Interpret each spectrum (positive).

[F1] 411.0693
177.054 (100, C10H9O3+), 205.049 (95, C11H9O4+), 225.091 (38), 309.073 (34, C18H13O5+), 337.069 (28, C19H13O6+), 235.076 (27, C16H11O2+), 179.085 (24, C14H11+), 296.067 (22), 293.080 (22, C18H13O4+), 149.059 (22, C9H9O2+), 241.049 (18, C14H9O4+), 253.087 (17), 175.038 (16, C10H7O3+), 155.048 (16, C11H7O+)
Interpretation: Ion C21H15O9+, likely [M+H]+ of C21H14O9; structure open. A better scan would help confirm this. (p = 0.83). Retention time: 2.3 min.

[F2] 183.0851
69.033 (100, C4H5O+), 57.033 (49, C3H5O+), 97.968 (34), 61.027 (32, C2H5O2+), 55.054 (29, C4H7+), 85.028 (21, C4H5O2+), 56.942 (17), 43.017 (15, C2H3O+), 45.033 (13, C2H5O+), 81.032 (12, C5H5O+), 41.038 (12, C3H5+), 59.049 (10, C3H7O+), 56.964 (8), 111.043 (7, C6H7O2+)
Interpretation: [M+H]+ of C6H14O6; a weak lead is Mannitol, OCC(O)C(O)C(O)C(O)CO or something close to it. (p = 0.62). Retention time: 0.4 min.
Possible structures for C6H14O6 [M+H]+ (probability): Mannitol, OCC(O)C(O)C(O)C(O)CO (62%); hexane-1,1,2,3,4,6-hexol, OCCC(O)C(O)C(O)C(O)O (5%); hexane-1,2,3,4,5,5-hexol, CC(O)(O)C(O)C(O)C(O)CO (4%); hexane-1,1,2,4,5,6-hexol, OCC(O)C(O)CC(O)C(O)O (4%); none of these (25%)

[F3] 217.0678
217.068 (100, precursor), 185.041 (42, C12H9S+), 199.057 (12, C13H11S+), 200.958 (2), 186.208 (1), 114.948 (1)
Interpretation: Best ion formula, uncertain: C13H13OS+. (p = 0.52). Retention time: 0.3 min.

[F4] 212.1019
166.097 (100, C8H12N3O+), 212.102 (21, precursor), 138.102 (18, C7H12N3+), 70.065 (17, C4H8N+), 83.986 (16), 96.996 (13), 184.106 (11, C8H14N3O2+), 70.996 (11), 43.017 (9, C2H3O+), 92.992 (9), 44.048 (6, C2H6N+), 108.042 (5), 110.059 (5, C6H8NO+), 121.064 (4)
Interpretation: Ion C9H14N3O3+, likely [M+H]+ of C9H13N3O3; structure open. (p = 0.86). Retention time: 0.5 min.

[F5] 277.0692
128.062 (100), 129.069 (86, C10H9+), 91.053 (66, C7H7+), 79.053 (62, C6H7+), 127.053 (59, C10H7+), 135.044 (54, C8H7O2+), 132.057 (52), 157.063 (47, C11H9O+), 107.048 (45, C7H7O+), 115.053 (32, C9H7+), 67.018 (32, C4H3O+), 95.049 (30, C6H7O+), 41.038 (28, C3H5+), 175.075 (24, C11H11O2+)
Interpretation: Ion C14H13O6+, likely [M+H]+ of C14H12O6; structure open. (p = 0.76). Retention time: 0.9 min.

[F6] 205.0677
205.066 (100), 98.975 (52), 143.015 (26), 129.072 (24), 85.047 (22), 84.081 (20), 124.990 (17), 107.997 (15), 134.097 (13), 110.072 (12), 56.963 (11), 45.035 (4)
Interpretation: Small ions: 84.081 C5H10N+, 45.035 C2H5O+. Commonly read as 84.081 (lysine or pipecolate immonium), though other structures fit. Retention time: 0.4 min.

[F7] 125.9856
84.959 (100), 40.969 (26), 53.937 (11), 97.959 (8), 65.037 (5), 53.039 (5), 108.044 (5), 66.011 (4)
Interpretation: Reads as inorganic or metal-containing ion. (p = 0.80). Retention time: 1.8 min.

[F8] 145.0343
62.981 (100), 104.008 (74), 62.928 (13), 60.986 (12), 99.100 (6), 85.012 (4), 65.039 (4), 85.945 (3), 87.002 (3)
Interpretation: Reads as inorganic or metal-containing ion. A better scan would help confirm this. (p = 0.59). Retention time: 1.3 min.

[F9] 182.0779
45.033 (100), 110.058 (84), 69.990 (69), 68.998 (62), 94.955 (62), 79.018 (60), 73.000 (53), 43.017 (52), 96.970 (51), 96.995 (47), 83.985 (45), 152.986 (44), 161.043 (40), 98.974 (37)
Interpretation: Composition C7H13NNaO3+; not identified further. This ion alone may not settle the call. Retention time: 0.5 min.

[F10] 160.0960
100.075 (100, C5H10NO+), 55.054 (19, C4H7+), 56.049 (11, C3H6N+), 83.048 (6, C5H7O+)
Interpretation: [M+H]+ of C7H13NO3; best candidate, uncertain: C2:0 N-Acyl 5-aminovaleric acid, CC(=O)NCCCCC(=O)O. (p = 0.63). Retention time: 0.5 min.
Possible structures for C7H13NO3 [M+H]+ (probability): C2:0 N-Acyl 5-aminovaleric acid, CC(=O)NCCCCC(=O)O (63%); methyl 5-(hydroxymethyl)pyrrolidine-2-carboxylate, COC(=O)C1CCC(CO)N1 (5%); none of these (32%)

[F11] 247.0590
91.054 (100, C7H7+), 115.054 (88, C9H7+), 77.038 (70, C6H5+), 117.069 (58, C9H9+), 105.033 (50, C7H5O+), 137.023 (43, C7H5O3+), 123.043 (35, C7H7O2+), 68.996 (35, C3HO2+), 147.043 (30, C9H7O2+), 79.053 (29, C6H7+), 128.061 (28), 127.053 (28, C10H7+), 69.033 (25, C4H5O+), 95.049 (24, C6H7O+)
Interpretation: Ion C13H11O5+, likely [M+H]+ of C13H10O5; structure open. (p = 0.80). Retention time: 1.6 min.
Possible structures for C13H10O5 [M+H]+ (probability): 7,8-dihydroxy-3,9-dimethylpyrano[4,3-b][1]benzofuran-1-one, Cc1cc2oc3cc(O)c(O)c(C)c3c2c(=O)o1 (9%); 6,7-dihydroxy-3,8-dimethylpyrano[4,3-b][1]benzofuran-1-one, Cc1cc2oc3c(O)c(O)c(C)cc3c2c(=O)o1 (5%); Citromycin, Cc1cc(=O)c2c(o1)-c1cc(O)c(O)cc1OC2 (3%); none of these (83%)

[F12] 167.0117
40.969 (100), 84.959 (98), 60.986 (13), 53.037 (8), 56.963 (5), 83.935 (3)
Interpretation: Reads as inorganic or metal-containing ion. (p = 0.80). Retention time: 1.8 min.

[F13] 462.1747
171.091 (100, C11H11N2+), 199.086 (32, C12H11N2O+), 228.077 (18, C12H10N3O2+), 154.065 (4, C11H8N+), 156.070 (3), 127.053 (3), 144.079 (2), 173.091 (2), 212.078 (2)
Interpretation: Best ion formula, uncertain: C24H24N5O5+. Likely class: Diazanaphthalenes. (p = 0.89). Retention time: 2.4 min.

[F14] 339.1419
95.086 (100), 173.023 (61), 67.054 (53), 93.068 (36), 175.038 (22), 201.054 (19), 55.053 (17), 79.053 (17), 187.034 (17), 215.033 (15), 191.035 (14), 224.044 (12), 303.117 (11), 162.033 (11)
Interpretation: Reads as metal adduct ion. (p = 0.51). Retention time: 2.5 min.

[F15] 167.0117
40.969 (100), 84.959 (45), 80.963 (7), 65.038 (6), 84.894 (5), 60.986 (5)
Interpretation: Reads as inorganic or metal-containing ion. (p = 0.80). Retention time: 1.2 min.

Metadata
Organism: Penicillium atrosanguineum
Instrument: 6545 Q-TOF LC/MS
Study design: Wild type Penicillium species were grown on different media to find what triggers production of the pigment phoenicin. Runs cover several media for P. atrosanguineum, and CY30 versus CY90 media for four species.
Time: 11 days
Extract: methanol 1:1
Strain: 34669
Medium: PDB Difco
Genotype: wild type
Study: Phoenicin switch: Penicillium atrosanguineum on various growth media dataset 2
